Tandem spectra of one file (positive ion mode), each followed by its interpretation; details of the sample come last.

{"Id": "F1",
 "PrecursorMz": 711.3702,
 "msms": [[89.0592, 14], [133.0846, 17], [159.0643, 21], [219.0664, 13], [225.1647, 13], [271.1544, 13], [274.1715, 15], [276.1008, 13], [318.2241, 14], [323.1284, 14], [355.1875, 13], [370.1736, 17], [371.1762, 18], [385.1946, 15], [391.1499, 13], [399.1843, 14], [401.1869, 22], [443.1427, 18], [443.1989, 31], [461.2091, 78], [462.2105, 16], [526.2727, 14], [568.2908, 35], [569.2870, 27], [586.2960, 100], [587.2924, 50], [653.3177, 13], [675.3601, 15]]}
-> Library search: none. Formula: undetermined. Small ions: 89.0592 C4H9O2+. Eluted at 5.0 min.

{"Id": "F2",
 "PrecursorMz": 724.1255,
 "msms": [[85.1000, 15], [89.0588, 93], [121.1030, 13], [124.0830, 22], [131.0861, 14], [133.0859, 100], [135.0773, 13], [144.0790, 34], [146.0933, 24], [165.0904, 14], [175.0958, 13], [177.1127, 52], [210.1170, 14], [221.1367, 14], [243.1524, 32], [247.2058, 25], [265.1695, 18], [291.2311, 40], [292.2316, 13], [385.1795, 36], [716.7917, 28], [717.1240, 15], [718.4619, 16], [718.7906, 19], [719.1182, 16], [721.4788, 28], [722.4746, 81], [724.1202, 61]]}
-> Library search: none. Formula: undetermined. Small ions: 133.0859 C6H13O3+, 131.0861 C10H11+, 89.0588 C4H9O2+, 85.1000 C6H13+. Possible markers: 133.0859 (polyethylene glycol unit), 89.0588 (polyethylene glycol unit). Eluted at 6.2 min.

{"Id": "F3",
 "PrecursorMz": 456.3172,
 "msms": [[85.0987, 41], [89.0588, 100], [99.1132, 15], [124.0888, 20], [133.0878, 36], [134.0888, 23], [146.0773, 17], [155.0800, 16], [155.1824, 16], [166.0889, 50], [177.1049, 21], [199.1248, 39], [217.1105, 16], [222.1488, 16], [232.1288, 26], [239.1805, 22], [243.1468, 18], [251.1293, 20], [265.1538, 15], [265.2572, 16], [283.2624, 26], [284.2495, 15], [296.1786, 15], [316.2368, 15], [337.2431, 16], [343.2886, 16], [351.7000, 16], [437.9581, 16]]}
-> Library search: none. Formula: undetermined. Small ions: 89.0588 C4H9O2+. Possible markers: 89.0588 (polyethylene glycol unit). Eluted at 7.5 min.

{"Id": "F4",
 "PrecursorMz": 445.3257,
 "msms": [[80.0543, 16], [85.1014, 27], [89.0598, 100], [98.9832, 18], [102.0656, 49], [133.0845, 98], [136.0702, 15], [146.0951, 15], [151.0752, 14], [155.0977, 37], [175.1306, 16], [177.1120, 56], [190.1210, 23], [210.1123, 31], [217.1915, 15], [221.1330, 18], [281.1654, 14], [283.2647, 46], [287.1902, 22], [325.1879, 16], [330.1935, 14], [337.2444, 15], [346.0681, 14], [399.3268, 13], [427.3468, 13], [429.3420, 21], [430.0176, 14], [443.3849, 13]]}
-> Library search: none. Formula: undetermined. Small ions: 102.0656 C3H8N3O+, 89.0598 C4H9O2+, 85.1014 C6H13+. Possible markers: 89.0598 (polyethylene glycol unit). Eluted at 7.5 min.

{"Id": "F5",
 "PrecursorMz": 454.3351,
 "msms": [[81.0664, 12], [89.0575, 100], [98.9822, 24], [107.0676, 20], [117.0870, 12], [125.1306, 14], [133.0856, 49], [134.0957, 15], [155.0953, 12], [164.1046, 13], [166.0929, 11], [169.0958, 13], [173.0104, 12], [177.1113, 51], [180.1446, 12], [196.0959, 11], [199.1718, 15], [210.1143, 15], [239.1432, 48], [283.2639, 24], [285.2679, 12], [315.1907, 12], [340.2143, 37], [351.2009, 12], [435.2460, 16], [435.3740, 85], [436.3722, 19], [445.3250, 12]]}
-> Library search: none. Formula: undetermined. Small ions: 134.0957 C9H12N+. Eluted at 7.5 min.

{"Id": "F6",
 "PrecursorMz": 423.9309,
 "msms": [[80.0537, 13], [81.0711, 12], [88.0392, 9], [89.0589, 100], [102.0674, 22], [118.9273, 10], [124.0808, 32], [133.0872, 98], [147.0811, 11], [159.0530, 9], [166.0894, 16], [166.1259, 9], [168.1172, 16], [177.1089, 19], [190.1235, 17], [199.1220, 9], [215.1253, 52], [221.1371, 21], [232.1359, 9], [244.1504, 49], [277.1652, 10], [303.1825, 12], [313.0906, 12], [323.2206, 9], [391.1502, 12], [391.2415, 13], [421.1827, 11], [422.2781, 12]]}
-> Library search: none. Formula: undetermined. Small ions: 89.0589 C4H9O2+, 88.0392 C3H6NO2+. Possible markers: 89.0589 (polyethylene glycol unit). Eluted at 3.8 min.

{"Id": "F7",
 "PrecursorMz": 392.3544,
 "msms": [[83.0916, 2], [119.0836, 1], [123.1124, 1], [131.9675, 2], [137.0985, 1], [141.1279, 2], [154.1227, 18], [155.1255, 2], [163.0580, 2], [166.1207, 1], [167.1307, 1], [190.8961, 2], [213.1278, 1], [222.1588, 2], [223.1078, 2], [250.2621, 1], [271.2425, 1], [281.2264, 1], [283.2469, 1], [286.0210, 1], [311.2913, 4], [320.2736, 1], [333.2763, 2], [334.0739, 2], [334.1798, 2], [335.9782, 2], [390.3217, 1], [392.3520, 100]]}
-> Tentative composition C25H46NO2+. A better scan would help confirm this. (p = 0.81). Eluted at 8.3 min.
Peak assignments: 141.1279 C9H17O+; 154.1227 C9H16NO+; 333.2763 C22H37O2+; 392.3520 C25H46NO2+ (precursor)

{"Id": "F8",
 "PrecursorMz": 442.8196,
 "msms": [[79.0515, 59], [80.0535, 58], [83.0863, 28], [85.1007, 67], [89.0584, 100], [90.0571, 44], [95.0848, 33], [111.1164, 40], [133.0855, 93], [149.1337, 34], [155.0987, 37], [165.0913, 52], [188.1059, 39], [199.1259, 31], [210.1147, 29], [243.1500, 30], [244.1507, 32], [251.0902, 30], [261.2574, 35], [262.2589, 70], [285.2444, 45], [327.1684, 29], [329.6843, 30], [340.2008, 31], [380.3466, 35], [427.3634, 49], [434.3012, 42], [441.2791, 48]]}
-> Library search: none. Formula: undetermined. Small ions: 111.1164 C8H15+, 95.0848 C7H11+, 85.1007 C6H13+, 83.0863 C6H11+. Eluted at 7.5 min.

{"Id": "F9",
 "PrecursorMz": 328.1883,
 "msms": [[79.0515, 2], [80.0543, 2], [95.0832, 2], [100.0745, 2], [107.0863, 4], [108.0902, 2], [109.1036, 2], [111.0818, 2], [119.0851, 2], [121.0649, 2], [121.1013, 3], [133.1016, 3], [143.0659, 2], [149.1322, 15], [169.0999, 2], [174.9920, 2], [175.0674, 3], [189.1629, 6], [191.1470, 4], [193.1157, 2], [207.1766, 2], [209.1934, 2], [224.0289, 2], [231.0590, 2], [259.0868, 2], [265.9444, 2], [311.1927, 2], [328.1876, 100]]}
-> Tentative composition C18H27NNaO3+. (p = 0.84). Eluted at 5.3 min.
Peak assignments: 100.0745 C5H10NO+; 107.0863 C8H11+; 119.0851 C9H11+; 121.0649 C8H9O+; 121.1013 C9H13+; 133.1016 C10H13+; 149.1322 C11H17+; 169.0999 C13H13+; 189.1629 C14H21+; 328.1876 C18H27NNaO3+ (precursor)

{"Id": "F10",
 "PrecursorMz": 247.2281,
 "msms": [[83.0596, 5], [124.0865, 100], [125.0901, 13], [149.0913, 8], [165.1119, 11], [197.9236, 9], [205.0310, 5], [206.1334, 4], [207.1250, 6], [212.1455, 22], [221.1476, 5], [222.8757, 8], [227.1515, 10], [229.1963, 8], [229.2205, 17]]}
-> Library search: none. Formula: undetermined. Eluted at 7.0 min.

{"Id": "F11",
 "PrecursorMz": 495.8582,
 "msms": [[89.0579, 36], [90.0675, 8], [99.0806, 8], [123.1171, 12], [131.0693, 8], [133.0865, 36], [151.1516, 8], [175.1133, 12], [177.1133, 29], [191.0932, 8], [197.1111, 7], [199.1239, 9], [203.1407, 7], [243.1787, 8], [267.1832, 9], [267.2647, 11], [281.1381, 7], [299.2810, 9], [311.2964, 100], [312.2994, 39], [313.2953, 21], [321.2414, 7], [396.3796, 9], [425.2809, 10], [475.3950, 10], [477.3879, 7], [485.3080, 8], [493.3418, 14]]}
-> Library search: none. Formula: undetermined. Small ions: 133.0865 C6H13O3+, 123.1171 C9H15+, 99.0806 C6H11O+. Possible markers: 133.0865 (polyethylene glycol unit). Eluted at 8.0 min.

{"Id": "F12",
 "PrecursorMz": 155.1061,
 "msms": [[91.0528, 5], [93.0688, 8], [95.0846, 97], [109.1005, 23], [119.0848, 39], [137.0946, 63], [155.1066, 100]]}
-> Tentative composition C9H15O2+. A better scan would help confirm this. (p = 0.71). Eluted at 3.2 min.
Peak assignments: 93.0688 C7H9+; 95.0846 C7H11+; 109.1005 C8H13+; 119.0848 C9H11+; 155.1066 C9H15O2+ (precursor)

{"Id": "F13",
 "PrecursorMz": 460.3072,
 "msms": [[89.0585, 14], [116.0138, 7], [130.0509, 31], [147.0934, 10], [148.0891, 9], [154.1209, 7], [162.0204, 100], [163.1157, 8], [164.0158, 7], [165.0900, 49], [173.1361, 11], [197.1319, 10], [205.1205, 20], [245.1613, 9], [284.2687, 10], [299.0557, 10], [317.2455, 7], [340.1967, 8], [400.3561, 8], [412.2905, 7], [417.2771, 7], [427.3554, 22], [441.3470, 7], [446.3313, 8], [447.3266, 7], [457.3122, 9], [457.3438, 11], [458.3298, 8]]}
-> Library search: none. Formula: undetermined. Small ions: 89.0585 C4H9O2+. Eluted at 7.6 min.

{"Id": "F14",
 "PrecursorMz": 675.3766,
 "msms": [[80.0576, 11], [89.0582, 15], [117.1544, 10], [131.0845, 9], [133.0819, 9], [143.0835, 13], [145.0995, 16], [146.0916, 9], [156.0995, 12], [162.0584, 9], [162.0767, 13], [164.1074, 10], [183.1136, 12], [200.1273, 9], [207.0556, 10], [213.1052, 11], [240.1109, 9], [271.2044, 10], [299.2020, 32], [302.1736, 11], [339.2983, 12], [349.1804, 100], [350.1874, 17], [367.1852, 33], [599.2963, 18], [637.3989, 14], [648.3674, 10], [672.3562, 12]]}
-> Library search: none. Formula: undetermined. Small ions: 164.1074 C10H14NO+, 146.0916 C5H12N3O2+, 131.0845 C10H11+. Eluted at 5.8 min.

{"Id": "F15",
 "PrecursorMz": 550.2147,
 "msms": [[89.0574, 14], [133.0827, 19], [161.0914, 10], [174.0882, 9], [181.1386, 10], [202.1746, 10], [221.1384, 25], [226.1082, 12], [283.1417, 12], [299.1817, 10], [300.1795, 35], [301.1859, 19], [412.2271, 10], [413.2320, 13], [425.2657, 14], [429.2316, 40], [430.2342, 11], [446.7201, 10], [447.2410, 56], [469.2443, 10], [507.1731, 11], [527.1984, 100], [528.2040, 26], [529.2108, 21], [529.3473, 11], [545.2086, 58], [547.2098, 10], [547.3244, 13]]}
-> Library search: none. Formula: undetermined. Mass differences fit C12H20O10 to 226.1082. Small ions: 161.0914 C6H13N2O3+. Eluted at 4.2 min.

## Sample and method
Organism: Homo sapiens
MS platform: maXis
Study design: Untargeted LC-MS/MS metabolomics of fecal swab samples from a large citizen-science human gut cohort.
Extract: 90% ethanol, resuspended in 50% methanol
Material: feces
Title: AmericanGut3K dataset
Accession: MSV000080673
